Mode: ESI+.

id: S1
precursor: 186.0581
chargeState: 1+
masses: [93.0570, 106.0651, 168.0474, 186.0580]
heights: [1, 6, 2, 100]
ion: ["C6H7N+•", "C7H8N+", "C8H10NOS+", "C8H12NO2S+ (precursor)"]
Ion formula probably C8H12NO2S+. The call may need more than this one scan. tR 591 s. Energy setting: 30.

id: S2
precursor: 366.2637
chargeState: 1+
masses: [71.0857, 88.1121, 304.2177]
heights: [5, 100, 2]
ion: ["C5H11+", "C5H14N+", null]
Ion formula probably C21H36NO4+. tR 602 s. Energy setting: 30.

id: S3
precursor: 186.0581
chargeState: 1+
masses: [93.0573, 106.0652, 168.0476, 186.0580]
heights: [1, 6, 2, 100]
ion: ["C6H7N+•", "C7H8N+", "C8H10NOS+", "C8H12NO2S+ (precursor)"]
Ion formula probably C8H12NO2S+. The call may need more than this one scan. tR 604 s. Energy setting: 30.

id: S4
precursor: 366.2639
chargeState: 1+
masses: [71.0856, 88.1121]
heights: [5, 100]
ion: ["C5H11+", "C5H14N+"]
Ion formula probably C21H36NO4+. tR 591 s. Energy setting: 30.

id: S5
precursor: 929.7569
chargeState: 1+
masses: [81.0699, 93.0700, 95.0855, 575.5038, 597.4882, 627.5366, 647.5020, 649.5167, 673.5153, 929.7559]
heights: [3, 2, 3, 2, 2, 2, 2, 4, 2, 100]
ion: ["C6H9+", "C7H9+", "C7H11+", "C37H67O4+", "C39H65O4+", null, null, "C41H70NaO4+", "C43H70NaO4+", "C59H102NaO6+ (precursor)"]
Ion formula probably C59H102NaO6+. tR 610 s. Energy setting: 30.

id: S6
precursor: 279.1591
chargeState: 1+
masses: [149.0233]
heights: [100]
ion: ["C8H5O3+"]
Tentatively Dibutyl phthalate, CCCCOC(=O)c1ccccc1C(=O)OCCCC or a related isomer (C16H22O4, [M+H]+). Likely class: Benzene and substituted derivatives. tR 590 s. Energy setting: 30.
Chance of each structure for C16H22O4 [M+H]+: 44% Dibutyl phthalate, CCCCOC(=O)c1ccccc1C(=O)OCCCC; 6% Diisobutyl phthalate, CC(C)COC(=O)c1ccccc1C(=O)OCC(C)C; 5% Octyl hydrogen phthalate, CCCCCCCCOC(=O)c1ccccc1C(=O)O; 45% something else

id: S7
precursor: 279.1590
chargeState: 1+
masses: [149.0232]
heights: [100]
ion: ["C8H5O3+"]
Tentatively Dibutyl phthalate, CCCCOC(=O)c1ccccc1C(=O)OCCCC or a related isomer (C16H22O4, [M+H]+). tR 601 s. Energy setting: 30.
Chance of each structure for C16H22O4 [M+H]+: 44% Dibutyl phthalate, CCCCOC(=O)c1ccccc1C(=O)OCCCC; 6% Diisobutyl phthalate, CC(C)COC(=O)c1ccccc1C(=O)OCC(C)C; 5% Octyl hydrogen phthalate, CCCCCCCCOC(=O)c1ccccc1C(=O)O; 45% something else

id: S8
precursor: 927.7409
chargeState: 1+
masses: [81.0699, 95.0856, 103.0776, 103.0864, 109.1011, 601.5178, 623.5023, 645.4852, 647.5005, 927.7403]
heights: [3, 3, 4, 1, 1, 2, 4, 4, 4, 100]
ion: ["C6H9+", "C7H11+", null, null, "C8H13+", null, null, "C41H66NaO4+", "C41H68NaO4+", "C59H100NaO6+ (precursor)"]
C59H100NaO6+; most likely C59H100O6 as [M+Na]+. No structure assigned. Likely class: Glycerolipids. tR 595 s. Energy setting: 30.

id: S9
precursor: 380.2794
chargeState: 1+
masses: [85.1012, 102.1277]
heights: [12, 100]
ion: ["C6H13+", "C6H16N+"]
Ion formula probably C22H38NO4+. tR 613 s. Energy setting: 30.

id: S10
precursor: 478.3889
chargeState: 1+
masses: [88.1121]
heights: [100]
ion: ["C5H14N+"]
Ion formula probably C29H52NO4+. tR 589 s. Energy setting: 30.

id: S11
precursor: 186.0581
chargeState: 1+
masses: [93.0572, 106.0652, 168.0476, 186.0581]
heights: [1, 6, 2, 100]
ion: ["C6H7N+•", "C7H8N+", "C8H10NOS+", "C8H12NO2S+ (precursor)"]
Ion formula probably C8H12NO2S+. The call may need more than this one scan. tR 593 s. Energy setting: 30.

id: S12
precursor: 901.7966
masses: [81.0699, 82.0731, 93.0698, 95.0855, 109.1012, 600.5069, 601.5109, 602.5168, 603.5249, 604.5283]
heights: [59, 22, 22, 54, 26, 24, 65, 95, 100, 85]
By mass alone: 109.1012 C8H13+, 95.0855 C7H11+, 93.0698 C7H9+, 81.0699 C6H9+. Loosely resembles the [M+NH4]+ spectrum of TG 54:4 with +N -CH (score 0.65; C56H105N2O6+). tR 600 s. Energy setting: 30.

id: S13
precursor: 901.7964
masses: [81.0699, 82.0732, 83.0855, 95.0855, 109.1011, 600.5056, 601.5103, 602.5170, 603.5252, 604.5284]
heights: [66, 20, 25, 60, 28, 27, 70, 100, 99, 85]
By mass alone: 109.1011 C8H13+, 95.0855 C7H11+, 83.0855 C6H11+, 81.0699 C6H9+. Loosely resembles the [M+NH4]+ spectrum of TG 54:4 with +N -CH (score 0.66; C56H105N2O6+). tR 603 s. Energy setting: 30.

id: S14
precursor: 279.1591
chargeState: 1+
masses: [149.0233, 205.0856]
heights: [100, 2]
ion: ["C8H5O3+", null]
Tentatively Dibutyl phthalate, CCCCOC(=O)c1ccccc1C(=O)OCCCC or a related isomer (C16H22O4, [M+H]+). Likely class: Benzene and substituted derivatives. tR 606 s. Energy setting: 30.
Chance of each structure for C16H22O4 [M+H]+: 44% Dibutyl phthalate, CCCCOC(=O)c1ccccc1C(=O)OCCCC; 5% Diisobutyl phthalate, CC(C)COC(=O)c1ccccc1C(=O)OCC(C)C; 5% Octyl hydrogen phthalate, CCCCCCCCOC(=O)c1ccccc1C(=O)O; 46% something else

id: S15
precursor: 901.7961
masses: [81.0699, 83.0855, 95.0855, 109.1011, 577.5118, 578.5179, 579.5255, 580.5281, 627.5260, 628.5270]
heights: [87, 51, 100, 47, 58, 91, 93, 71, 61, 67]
By mass alone: 109.1011 C8H13+, 95.0855 C7H11+, 83.0855 C6H11+, 81.0699 C6H9+. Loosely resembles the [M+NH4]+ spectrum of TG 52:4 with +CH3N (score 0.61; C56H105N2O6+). tR 613 s. Energy setting: 30.

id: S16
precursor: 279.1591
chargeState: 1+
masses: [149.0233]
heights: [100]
ion: ["C8H5O3+"]
Tentatively Dibutyl phthalate, CCCCOC(=O)c1ccccc1C(=O)OCCCC or a related isomer (C16H22O4, [M+H]+). Likely class: Benzene and substituted derivatives. tR 609 s. Energy setting: 30.
Chance of each structure for C16H22O4 [M+H]+: 44% Dibutyl phthalate, CCCCOC(=O)c1ccccc1C(=O)OCCCC; 5% Octyl hydrogen phthalate, CCCCCCCCOC(=O)c1ccccc1C(=O)O; 5% Diisobutyl phthalate, CC(C)COC(=O)c1ccccc1C(=O)OCC(C)C; 46% something else

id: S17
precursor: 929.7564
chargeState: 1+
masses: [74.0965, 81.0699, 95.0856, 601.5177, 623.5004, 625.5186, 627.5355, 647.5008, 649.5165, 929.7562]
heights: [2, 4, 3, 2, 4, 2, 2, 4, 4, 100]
ion: [null, "C6H9+", "C7H11+", null, "C39H68NaO4+", "C41H69O4+", "C41H71O4+", "C41H68NaO4+", "C41H70NaO4+", "C59H102NaO6+ (precursor)"]
Ion formula probably C59H102NaO6+. tR 608 s. Energy setting: 30.

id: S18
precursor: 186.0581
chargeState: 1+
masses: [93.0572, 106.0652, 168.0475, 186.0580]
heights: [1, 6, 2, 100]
ion: ["C6H7N+•", "C7H8N+", "C8H10NOS+", "C8H12NO2S+ (precursor)"]
Ion formula probably C8H12NO2S+. The call may need more than this one scan. tR 599 s. Energy setting: 30.

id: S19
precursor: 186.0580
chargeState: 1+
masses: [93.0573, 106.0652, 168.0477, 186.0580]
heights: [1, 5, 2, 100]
ion: ["C6H7N+•", "C7H8N+", "C8H10NOS+", "C8H12NO2S+ (precursor)"]
Ion formula probably C8H12NO2S+. The call may need more than this one scan. tR 612 s. Energy setting: 30.

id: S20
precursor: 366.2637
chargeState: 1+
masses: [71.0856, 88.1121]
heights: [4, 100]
ion: [null, "C5H14N+"]
Ion formula probably C21H36NO4+. tR 594 s. Energy setting: 30.

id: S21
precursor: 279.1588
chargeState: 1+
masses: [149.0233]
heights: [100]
ion: ["C8H5O3+"]
Tentatively Dibutyl phthalate, CCCCOC(=O)c1ccccc1C(=O)OCCCC or a related isomer (C16H22O4, [M+H]+). Likely class: Benzene and substituted derivatives. tR 614 s. Energy setting: 30.
Chance of each structure for C16H22O4 [M+H]+: 44% Dibutyl phthalate, CCCCOC(=O)c1ccccc1C(=O)OCCCC; 7% Diisobutyl phthalate, CC(C)COC(=O)c1ccccc1C(=O)OCC(C)C; 6% Octyl hydrogen phthalate, CCCCCCCCOC(=O)c1ccccc1C(=O)O; 43% something else

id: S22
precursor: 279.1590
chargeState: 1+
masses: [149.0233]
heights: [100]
ion: ["C8H5O3+"]
Tentatively Dibutyl phthalate, CCCCOC(=O)c1ccccc1C(=O)OCCCC or a related isomer (C16H22O4, [M+H]+). Likely class: Benzene and substituted derivatives. tR 598 s. Energy setting: 30.
Chance of each structure for C16H22O4 [M+H]+: 44% Dibutyl phthalate, CCCCOC(=O)c1ccccc1C(=O)OCCCC; 5% Octyl hydrogen phthalate, CCCCCCCCOC(=O)c1ccccc1C(=O)O; 5% Diisobutyl phthalate, CC(C)COC(=O)c1ccccc1C(=O)OCC(C)C; 3% MEHP, CCCCC(CC)COC(=O)c1ccccc1C(=O)O; 43% something else

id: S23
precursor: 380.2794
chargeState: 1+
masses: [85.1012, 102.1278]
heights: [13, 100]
ion: ["C6H13+", "C6H16N+"]
Ion formula probably C22H38NO4+. tR 608 s. Energy setting: 30.

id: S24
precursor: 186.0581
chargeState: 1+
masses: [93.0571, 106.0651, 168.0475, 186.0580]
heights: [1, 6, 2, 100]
ion: ["C6H7N+•", "C7H8N+", "C8H10NOS+", "C8H12NO2S+ (precursor)"]
Ion formula probably C8H12NO2S+. The call may need more than this one scan. tR 606 s. Energy setting: 30.

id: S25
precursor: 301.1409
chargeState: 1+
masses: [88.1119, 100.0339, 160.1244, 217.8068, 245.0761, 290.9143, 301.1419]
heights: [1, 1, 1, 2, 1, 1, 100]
The ion is C16H22NaO4+. Another ion of the same compound would help confirm this. tR 598 s. Energy setting: 30.

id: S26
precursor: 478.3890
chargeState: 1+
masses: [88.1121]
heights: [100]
ion: ["C5H14N+"]
Ion formula probably C29H52NO4+. tR 611 s. Energy setting: 30.

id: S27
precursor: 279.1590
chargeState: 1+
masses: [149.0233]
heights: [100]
ion: ["C8H5O3+"]
Tentatively Dibutyl phthalate, CCCCOC(=O)c1ccccc1C(=O)OCCCC or a related isomer (C16H22O4, [M+H]+). Likely class: Benzene and substituted derivatives. tR 593 s. Energy setting: 30.
Chance of each structure for C16H22O4 [M+H]+: 44% Dibutyl phthalate, CCCCOC(=O)c1ccccc1C(=O)OCCCC; 5% Diisobutyl phthalate, CC(C)COC(=O)c1ccccc1C(=O)OCC(C)C; 5% Octyl hydrogen phthalate, CCCCCCCCOC(=O)c1ccccc1C(=O)O; 46% something else

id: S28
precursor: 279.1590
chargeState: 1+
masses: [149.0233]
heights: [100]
ion: ["C8H5O3+"]
Tentatively Dibutyl phthalate, CCCCOC(=O)c1ccccc1C(=O)OCCCC or a related isomer (C16H22O4, [M+H]+). Likely class: Benzene and substituted derivatives. tR 611 s. Energy setting: 30.
Chance of each structure for C16H22O4 [M+H]+: 44% Dibutyl phthalate, CCCCOC(=O)c1ccccc1C(=O)OCCCC; 5% Diisobutyl phthalate, CC(C)COC(=O)c1ccccc1C(=O)OCC(C)C; 5% Octyl hydrogen phthalate, CCCCCCCCOC(=O)c1ccccc1C(=O)O; 3% MEHP, CCCCC(CC)COC(=O)c1ccccc1C(=O)O; 43% something else

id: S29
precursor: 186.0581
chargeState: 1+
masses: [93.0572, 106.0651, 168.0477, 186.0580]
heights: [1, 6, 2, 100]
ion: ["C6H7N+•", "C7H8N+", "C8H10NOS+", "C8H12NO2S+ (precursor)"]
Ion formula probably C8H12NO2S+. The call may need more than this one scan. tR 596 s. Energy setting: 30.

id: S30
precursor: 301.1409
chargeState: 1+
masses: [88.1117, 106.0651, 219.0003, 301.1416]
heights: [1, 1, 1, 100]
The ion is C16H22NaO4+. Another ion of the same compound would help confirm this. tR 591 s. Energy setting: 30.

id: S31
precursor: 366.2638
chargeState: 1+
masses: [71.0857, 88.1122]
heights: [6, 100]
ion: ["C5H11+", "C5H14N+"]
Ion formula probably C21H36NO4+. tR 610 s. Energy setting: 30.

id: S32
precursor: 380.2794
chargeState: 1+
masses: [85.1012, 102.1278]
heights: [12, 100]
ion: ["C6H13+", "C6H16N+"]
Ion formula probably C22H38NO4+. tR 605 s. Energy setting: 30.

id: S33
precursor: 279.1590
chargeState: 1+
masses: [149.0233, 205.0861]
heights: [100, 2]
ion: ["C8H5O3+", null]
Tentatively Dibutyl phthalate, CCCCOC(=O)c1ccccc1C(=O)OCCCC or a related isomer (C16H22O4, [M+H]+). tR 603 s. Energy setting: 30.
Chance of each structure for C16H22O4 [M+H]+: 44% Dibutyl phthalate, CCCCOC(=O)c1ccccc1C(=O)OCCCC; 5% Diisobutyl phthalate, CC(C)COC(=O)c1ccccc1C(=O)OCC(C)C; 5% Octyl hydrogen phthalate, CCCCCCCCOC(=O)c1ccccc1C(=O)O; 46% something else

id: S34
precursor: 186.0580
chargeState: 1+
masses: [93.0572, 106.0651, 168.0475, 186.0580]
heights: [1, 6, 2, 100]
ion: ["C6H7N+•", "C7H8N+", "C8H10NOS+", "C8H12NO2S+ (precursor)"]
Ion formula probably C8H12NO2S+. The call may need more than this one scan. tR 601 s. Energy setting: 30.

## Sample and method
Organism: Homo sapiens
Acquired on: Thermo Q Exactive HF hybrid Orbitrap
Treatment: fatty acid supplementation
Method: reversed phase C18, positive mode
Mass range: lowmz
Genotype: HADHA knockout
Material: iPSC-derived cardiomyocytes
Time: 6 days
Project: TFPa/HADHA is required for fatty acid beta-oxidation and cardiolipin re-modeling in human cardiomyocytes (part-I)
